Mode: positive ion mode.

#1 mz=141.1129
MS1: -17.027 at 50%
82.0647 999 C5H8N+ loss of CH5N3
141.1128 968 precursor
99.0911 609 C5H11N2+ loss of CH2N2
55.0539 554 C4H7+ loss of C2H6N4
124.0864 333 C6H10N3+ loss of NH3
72.0523 147
105.1259 144
Assignment: [M+H]+ of C6H12N4; best candidate, uncertain: 2-(4-cyanobutyl)guanidine, N#CCCCCN=C(N)N. Estimated probability 0.67. Retention time: 4.1 min. Energy setting: 35.
Candidates for C6H12N4 [M+H]+, with the chance of each: 67% 2-(4-cyanobutyl)guanidine, N#CCCCCN=C(N)N; 33% other

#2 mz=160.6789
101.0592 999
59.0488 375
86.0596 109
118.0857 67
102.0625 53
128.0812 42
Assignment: No formula scored well. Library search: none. The spectrum may be mixed. Retention time: 4.1 min. Energy setting: 35.

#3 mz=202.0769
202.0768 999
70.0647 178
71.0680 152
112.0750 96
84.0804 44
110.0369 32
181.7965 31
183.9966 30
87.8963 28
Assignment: No formula scored well. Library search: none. Retention time: 4.2 min. Energy setting: 35.

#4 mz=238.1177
70.0647 999 C4H8N+ loss of C7H8N2O3
96.0438 638 C5H6NO+ loss of C6H10N2O2
155.0811 248 C7H11N2O2+ loss of C4H5NO
155.0363 194
120.0753 193 C3H10N3O2+ loss of C8H6O
70.0666 188
Assignment: Ion C11H16N3O3+, likely [M+H]+ of C11H15N3O3; structure open. Class: Carboxylic acids and derivatives. This scan alone may not settle the call. Estimated probability 0.90. Retention time: 4.3 min. Energy setting: 35.

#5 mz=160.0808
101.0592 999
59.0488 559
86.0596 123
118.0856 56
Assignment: No formula scored well. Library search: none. The spectrum may be mixed. Retention time: 4.1 min. Energy setting: 35.

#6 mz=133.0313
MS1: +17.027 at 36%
69.0331 999 C4H5O+ loss of CH4OS
105.0363 118 C4H9OS+ loss of CO
133.0311 92 precursor
72.0804 45
Assignment: Best ion formula, uncertain: C5H9O2S+. Estimated probability 0.81. Retention time: 4.2 min. Energy setting: 35.
Candidates for C5H8O2S [M+H]+, with the chance of each: 29% methylsulfanyl 2-methylprop-2-enoate, C=C(C)C(=O)OSC; 71% other

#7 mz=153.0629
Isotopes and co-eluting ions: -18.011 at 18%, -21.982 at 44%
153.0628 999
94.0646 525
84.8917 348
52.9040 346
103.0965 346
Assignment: Composition C5H10N2NaO2+; not identified further. This ion alone may not settle the call. Some main peaks are unassigned, so the spectrum may be mixed. Retention time: 4.1 min. Energy setting: 35.

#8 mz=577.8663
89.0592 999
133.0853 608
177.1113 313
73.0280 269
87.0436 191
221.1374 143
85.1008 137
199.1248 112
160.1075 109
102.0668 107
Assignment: No formula scored well. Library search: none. The spectrum may be mixed. Retention time: 4.1 min. Energy setting: 35.

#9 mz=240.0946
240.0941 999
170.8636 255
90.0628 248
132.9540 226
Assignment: Best ion formula, uncertain: C8H15N3NaO4+. This ion alone may not settle the call. Retention time: 4.3 min. Energy setting: 35.

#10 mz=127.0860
85.0756 999 C4H9N2+ loss of C2H2O
55.0369 131
81.0333 106 C5H5O+ loss of CH6N2
70.9495 99
Assignment: Ion C6H11N2O+, likely [M+H]+ of C6H10N2O; structure open. Estimated probability 0.79. The spectrum may be mixed. Retention time: 4.3 min. Energy setting: 35.

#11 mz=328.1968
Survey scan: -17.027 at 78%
59.0600 999 C2H7N2+
98.9837 150
75.0258 123
73.0280 112 C3H5O2+
93.0361 105
70.0647 92 C4H8N+
133.0856 73
280.7624 67
153.1478 66
201.7842 63
Assignment: Best ion formula, uncertain: C14H26N5O4+. This ion alone may not settle the call. Estimated probability 0.85. Retention time: 4.2 min. Energy setting: 35.

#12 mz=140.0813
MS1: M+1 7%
70.0647 999 C4H8N+ loss of C2H2N2O
140.0812 193 precursor
112.0863 63 C5H10N3+ loss of CO
Assignment: Ion C6H10N3O+, likely [M+H]+ of C6H9N3O; structure open. Estimated probability 0.71. Retention time: 4.2 min. Energy setting: 35.

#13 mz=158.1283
84.0551 999 C3H6N3+ loss of C4H10O
99.0799 354 C6H11O+ loss of CH5N3
158.1278 146 precursor
60.0554 92
56.0491 75 C3H6N+ loss of C4H10N2O
98.0959 71 C6H12N+ loss of CH4N2O
58.0648 69 C3H8N+ loss of C4H8N2O
133.9353 67
72.9494 65
70.0647 61 C4H8N+ loss of C3H8N2O
Assignment: Ion C7H16N3O+, likely [M+H]+ of C7H15N3O; structure open. Estimated probability 0.88. Retention time: 4.3 min. Energy setting: 35.
Candidates for C7H15N3O [M+H]+, with the chance of each: 45% 2-(5-oxohexyl)guanidine, CC(=O)CCCCN=C(N)N; 55% other

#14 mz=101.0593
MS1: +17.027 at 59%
59.0488 999 C3H7O+ loss of C2H2O
101.0592 240 precursor
Assignment: Ion C5H9O2+, likely [M+H]+ of C5H8O2; structure open. Estimated probability 0.75. Retention time: 4.1 min. Energy setting: 35.
Candidates for C5H8O2 [M+H]+, with the chance of each: 6% CCC(=O)C(C)=O; 6% Allyl acetate, C=CCOC(C)=O; 4% 2,2-dimethyl-4-methylidene-1,3-dioxetane, C=C1OC(C)(C)O1; 3% but-1-en-2-yl formate, C=C(CC)OC=O; 81% other

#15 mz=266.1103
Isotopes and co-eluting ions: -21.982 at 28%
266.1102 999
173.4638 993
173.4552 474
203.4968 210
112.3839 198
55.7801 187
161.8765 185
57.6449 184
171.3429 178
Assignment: Composition C10H17N3NaO4+; not identified further. This ion alone may not settle the call. Some main peaks are unassigned, so the spectrum may be mixed. Retention time: 4.1 min. Energy setting: 35.

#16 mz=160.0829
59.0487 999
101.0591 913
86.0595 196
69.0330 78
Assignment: No formula scored well. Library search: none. The spectrum may be mixed. Retention time: 4.1 min. Energy setting: 35.

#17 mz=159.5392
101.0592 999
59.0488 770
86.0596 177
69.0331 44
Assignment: No formula scored well. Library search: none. The spectrum may be mixed. Retention time: 4.1 min. Energy setting: 35.

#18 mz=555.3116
86.0960 999 C5H12N+
89.0592 289 C4H9O2+
424.2180 209
367.1960 208 C17H27N4O5+ loss of C8H16N2O3
339.2022 204 C18H29NO5+•
133.0852 189 C6H13O3+
160.1073 134 C6H14N3O2+
432.3176 93
81.9593 80
97.0452 79
Assignment: Best ion formula, uncertain: C25H43N6O8+. This ion alone may not settle the call. Estimated probability 0.83. The spectrum may be mixed. Retention time: 4.1 min. Energy setting: 35.

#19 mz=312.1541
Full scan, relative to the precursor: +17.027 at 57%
86.0960 999 C5H12N+
114.0544 311 C5H8NO2+ loss of C9H14N2O3
142.0492 184 C6H8NO3+ loss of C8H14N2O2
92.0653 101
61.0203 97
165.7928 97
266.0947 88
290.0560 86
74.0620 85
92.9549 84
Assignment: Best ion formula, uncertain: C14H22N3O5+. This scan alone may not settle the call. Estimated probability 0.85. Retention time: 4.2 min. Energy setting: 35.

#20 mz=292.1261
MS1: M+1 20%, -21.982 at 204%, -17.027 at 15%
292.1255 999 precursor
136.0750 455 C8H10NO+ loss of C4H9N2NaO3
247.1064 239
84.0439 136 C4H6NO+
193.0575 54 C7H10N2NaO3+ loss of C5H9NO
107.0486 44 C7H7O+ loss of C5H12N3NaO3
202.0856 34 C12H12NO2+ loss of H7N2NaO2
266.2664 29
Assignment: Composition C12H19N3NaO4+; not identified further. This scan alone may not settle the call. Estimated probability 0.93. Retention time: 4.2 min. Energy setting: 35.

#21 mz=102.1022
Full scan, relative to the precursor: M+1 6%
102.1021 999 precursor
60.0804 323 C3H10N+ loss of CH2N2
85.0756 283 C4H9N2+ loss of NH3
60.0553 228
Assignment: [M+H]+ of C4H11N3; best candidate, uncertain: 2-propylguanidine, CCCN=C(N)N. Class: Organonitrogen compounds. Estimated probability 0.53. Retention time: 4.0 min. Energy setting: 35.
Candidates for C4H11N3 [M+H]+, with the chance of each: 53% 2-propylguanidine, CCCN=C(N)N; 47% other

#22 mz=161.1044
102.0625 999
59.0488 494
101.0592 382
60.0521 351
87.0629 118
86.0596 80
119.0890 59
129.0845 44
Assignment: No formula scored well. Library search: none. The spectrum may be mixed. Retention time: 4.1 min. Energy setting: 35.

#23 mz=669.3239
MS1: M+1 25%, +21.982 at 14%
136.0750 999 C8H10NO+
195.1118 435 C10H15N2O2+
223.1066 208 C11H15N2O3+
121.0641 194 C8H9O+
457.2066 181 C23H29N4O6+
532.2379 174 C25H34N5O8+ loss of C8H11NO
429.2121 165
358.1761 146
447.2229 143
475.2196 101 C28H31N2O5+ loss of C5H14N4O4
Assignment: Best ion formula, uncertain: C33H45N6O9+. Estimated probability 0.61. Retention time: 4.2 min. Energy setting: 35.
Candidates for C33H44N6O9 [M+H]+, with the chance of each: 15% CC(C)CC(NC(=O)C1CCC(=O)N1)C(=O)NC(CO)C(=O)NC(Cc1ccc(O)cc1)C(=O)NCC(=O)NCCc1ccc(O)cc1 (in silico); 85% other

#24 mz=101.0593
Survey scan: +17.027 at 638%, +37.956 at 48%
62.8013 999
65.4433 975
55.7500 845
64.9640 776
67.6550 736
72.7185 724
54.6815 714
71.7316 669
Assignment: Composition C5H9O2+; not identified further. This scan alone may not settle the call. Some main peaks are unassigned, so the spectrum may be mixed. Retention time: 4.3 min. Energy setting: 35.

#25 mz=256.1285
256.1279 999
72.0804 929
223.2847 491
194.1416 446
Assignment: Best ion formula, uncertain: C11H18N3O4+. This ion alone may not settle the call. Retention time: 4.1 min. Energy setting: 35.

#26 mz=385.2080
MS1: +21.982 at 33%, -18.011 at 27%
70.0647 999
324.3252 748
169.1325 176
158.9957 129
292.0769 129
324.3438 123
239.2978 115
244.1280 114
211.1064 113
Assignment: No formula scored well. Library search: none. Retention time: 4.2 min. Energy setting: 35.

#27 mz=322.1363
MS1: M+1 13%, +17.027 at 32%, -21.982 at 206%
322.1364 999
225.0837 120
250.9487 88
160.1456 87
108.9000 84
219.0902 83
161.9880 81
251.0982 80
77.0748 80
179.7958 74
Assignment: Best ion formula, uncertain: C13H21N3NaO5+. This scan alone may not settle the call. Retention time: 4.2 min. Energy setting: 35.

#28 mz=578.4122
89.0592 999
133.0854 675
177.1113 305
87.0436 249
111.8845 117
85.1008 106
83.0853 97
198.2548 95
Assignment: No formula scored well. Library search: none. The spectrum may be mixed. Retention time: 4.1 min. Energy setting: 35.

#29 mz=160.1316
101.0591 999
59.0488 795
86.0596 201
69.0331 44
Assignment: Precursor loses C3H9N to 101.0591. No formula scored well. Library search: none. The spectrum may be mixed. Retention time: 4.1 min. Energy setting: 35.

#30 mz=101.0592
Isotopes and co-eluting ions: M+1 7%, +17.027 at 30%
59.0488 999 C3H7O+ loss of C2H2O
101.0591 227 precursor
Assignment: Composition C5H9O2+; not identified further. This scan alone may not settle the call. Estimated probability 0.98. Retention time: 4.1 min. Energy setting: 35.
Candidates for C5H8O2 [M+H]+, with the chance of each: 10% CCC(=O)C(C)=O; 7% Allyl acetate, C=CCOC(C)=O; 3% 2,2-dimethyl-4-methylidene-1,3-dioxetane, C=C1OC(C)(C)O1; 3% but-1-en-2-yl formate, C=C(CC)OC=O; 77% other

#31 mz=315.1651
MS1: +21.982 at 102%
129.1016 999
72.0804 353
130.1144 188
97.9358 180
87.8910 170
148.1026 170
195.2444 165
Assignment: No formula scored well. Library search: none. Retention time: 4.3 min. Energy setting: 35.

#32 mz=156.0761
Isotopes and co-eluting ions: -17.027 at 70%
156.0760 999 precursor
128.0813 825 C5H10N3O+ loss of CO
111.0912 505
58.0647 332 C3H8N+ loss of C3H2N2O2
105.9970 290
Assignment: Ion C6H10N3O2+, likely [M+H]+ of C6H9N3O2; structure open. Estimated probability 0.87. Retention time: 4.2 min. Energy setting: 35.

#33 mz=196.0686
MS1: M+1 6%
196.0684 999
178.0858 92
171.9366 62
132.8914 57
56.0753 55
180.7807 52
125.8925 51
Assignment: Composition C6H11N3NaO3+; not identified further. This ion alone may not settle the call. Retention time: 4.3 min. Energy setting: 35.

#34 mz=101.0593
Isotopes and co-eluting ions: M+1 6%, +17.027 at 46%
59.0488 999 C3H7O+ loss of C2H2O
101.0592 215 precursor
Assignment: Composition C5H9O2+; not identified further. Possibly formed in the source. Estimated probability 0.98. Retention time: 4.2 min. Energy setting: 35.

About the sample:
Sample origin: Homo sapiens
Mass spectrometer: Obitrap ID-X Tribrid
Material: tibial bone
Decomposition stage: Skeletonised
Time: 790 days post-mortem
Method: HILIC, positive ESI, metabolomics
Clinical group: deceased body donor
Study: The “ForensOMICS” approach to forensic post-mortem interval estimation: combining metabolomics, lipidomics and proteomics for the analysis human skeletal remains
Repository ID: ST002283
